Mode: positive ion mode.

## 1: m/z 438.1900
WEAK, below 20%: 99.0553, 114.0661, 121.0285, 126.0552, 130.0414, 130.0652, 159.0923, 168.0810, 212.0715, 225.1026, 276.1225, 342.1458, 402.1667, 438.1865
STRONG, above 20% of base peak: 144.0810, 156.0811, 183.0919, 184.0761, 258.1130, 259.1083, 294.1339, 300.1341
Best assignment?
C20H28N3O8+; most likely C20H27N3O8 as [M+H]+. No structure assigned. A better scan would help confirm this. Retention 42 s.
Peak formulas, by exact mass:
- m/z 438.1865 C20H28N3O8+ precursor
- m/z 402.1667 C20H24N3O6+ loss of 2 H2O
- m/z 342.1458 C18H20N3O4+ loss of C2H8O4
- m/z 300.1341 C16H18N3O3+
- m/z 294.1339 C15H20NO5+
- m/z 276.1225 C15H18NO4+
- m/z 259.1083 C14H15N2O3+
- m/z 258.1130 C15H16NO3+
- m/z 225.1026 C14H13N2O+
- m/z 212.0715 C13H10NO2+
- m/z 184.0761 C12H10NO+
- m/z 183.0919 C12H11N2+
- m/z 168.0810 C12H10N+
- m/z 159.0923 C10H11N2+
- m/z 156.0811 C11H10N+
- m/z 144.0810 C10H10N+
- m/z 130.0652 C9H8N+
- m/z 126.0552 C6H8NO2+
- m/z 121.0285 C7H5O2+
- m/z 114.0661 C4H8N3O+
- m/z 99.0553 C4H7N2O+

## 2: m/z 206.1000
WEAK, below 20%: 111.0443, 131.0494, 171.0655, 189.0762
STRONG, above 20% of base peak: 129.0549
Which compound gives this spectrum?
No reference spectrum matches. No confident formula. Retention 40 s.

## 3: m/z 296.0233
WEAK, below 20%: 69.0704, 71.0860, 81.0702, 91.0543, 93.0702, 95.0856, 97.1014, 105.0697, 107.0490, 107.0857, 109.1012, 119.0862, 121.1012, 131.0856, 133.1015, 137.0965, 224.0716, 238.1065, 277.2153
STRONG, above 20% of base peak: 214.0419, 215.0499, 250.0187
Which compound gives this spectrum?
[M+H]+ of C14H11Cl2NO2; probably Diclofenac, O=C(O)Cc1ccccc1Nc1c(Cl)cccc1Cl or a near isomer. Retention 19 s.
Peak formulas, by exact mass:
- m/z 250.0187 C13H10Cl2N+ loss of CH2O2
- m/z 215.0499 C13H10ClN+•
- m/z 214.0419 C13H9ClN+ loss of CH3ClO2
- m/z 131.0856 C10H11+
- m/z 119.0862 C9H11+
- m/z 107.0857 C8H11+
- m/z 107.0490 C7H7O+
- m/z 105.0697 C8H9+
- m/z 93.0702 C7H9+
- m/z 91.0543 C7H7+
- m/z 81.0702 C6H9+
- m/z 69.0704 C5H9+
Candidates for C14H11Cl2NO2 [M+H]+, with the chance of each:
- Diclofenac, O=C(O)Cc1ccccc1Nc1c(Cl)cccc1Cl, p=37%
- 2-[3-amino-2-(2,6-dichlorophenyl)phenyl]acetic acid, Nc1cccc(CC(=O)O)c1-c1c(Cl)cccc1Cl, p=5%
- not listed, p=58%

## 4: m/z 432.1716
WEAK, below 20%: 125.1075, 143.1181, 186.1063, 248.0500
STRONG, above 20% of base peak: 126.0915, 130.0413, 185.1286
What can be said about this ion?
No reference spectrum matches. Tentative formulas, best first: C20H26N5O4S+, score 0.08. Low-mass fragments fit 143.1181 C7H15N2O+, 126.0915 C7H12NO+, 125.1075 C7H13N2+. Retention 39 s.

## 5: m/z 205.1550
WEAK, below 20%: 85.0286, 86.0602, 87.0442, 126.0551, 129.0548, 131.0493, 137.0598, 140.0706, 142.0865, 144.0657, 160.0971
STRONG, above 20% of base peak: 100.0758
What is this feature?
C9H21N2O3+; most likely C9H17NO3 as [M+NH4]+. No structure assigned. Retention 34 s.
Peak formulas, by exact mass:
- m/z 160.0971 C7H14NO3+ loss of C2H7N
- m/z 142.0865 C7H12NO2+ loss of C2H9NO
- m/z 100.0758 C5H10NO+
- m/z 86.0602 C4H8NO+
- m/z 85.0286 C4H5O2+

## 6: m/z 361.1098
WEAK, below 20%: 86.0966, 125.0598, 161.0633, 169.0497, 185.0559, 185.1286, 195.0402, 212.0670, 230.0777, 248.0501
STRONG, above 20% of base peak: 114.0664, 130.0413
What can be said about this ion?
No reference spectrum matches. No confident formula. Low-mass fragments fit 114.0664 C4H8N3O+, 86.0966 C5H12N+. Retention 38 s.

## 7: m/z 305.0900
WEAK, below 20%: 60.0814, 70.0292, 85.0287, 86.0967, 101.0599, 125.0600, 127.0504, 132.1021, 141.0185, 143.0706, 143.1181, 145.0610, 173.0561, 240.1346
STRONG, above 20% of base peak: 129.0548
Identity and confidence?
[M+K]+ of C13H18N2O4; a weak lead is H-Thr-Phe-OH, CC(O)C(N)C(=O)NC(Cc1ccccc1)C(=O)O or something close to it. This ion alone may not settle the call. Retention 41 s.
Peak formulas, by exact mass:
- m/z 173.0561 C6H9N2O4+
- m/z 145.0610 C5H9N2O3+
- m/z 143.0706 C7H11O3+
- m/z 141.0185 C6H5O4+
- m/z 132.1021 C6H14NO2+
- m/z 129.0548 C6H9O3+
- m/z 127.0504 C5H7N2O2+
- m/z 125.0600 C7H9O2+
- m/z 101.0599 C5H9O2+
- m/z 86.0967 C5H12N+
- m/z 85.0287 C4H5O2+
- m/z 60.0814 C3H10N+

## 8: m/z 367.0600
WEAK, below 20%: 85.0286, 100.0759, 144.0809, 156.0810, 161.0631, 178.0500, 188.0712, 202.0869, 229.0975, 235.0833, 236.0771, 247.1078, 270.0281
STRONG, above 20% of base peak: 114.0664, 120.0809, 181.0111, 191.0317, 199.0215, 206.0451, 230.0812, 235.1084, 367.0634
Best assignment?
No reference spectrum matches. Tentative formulas, best first: C12H17N4NaO4PS+, score 0.09. Low-mass fragments fit 156.0810 C11H10N+, 144.0809 C10H10N+, 120.0809 C8H10N+, 114.0664 C4H8N3O+, 100.0759 C5H10NO+, 85.0286 C4H5O2+. Retention 43 s.

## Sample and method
Species: Homo sapiens
MS platform: Q Exactive
This injection: material: urine; clinical group: healthy; method: C18 positive ESI, Q Exactive; extract: methanol
Dataset: Amerindians UrbanizationGradient
MassIVE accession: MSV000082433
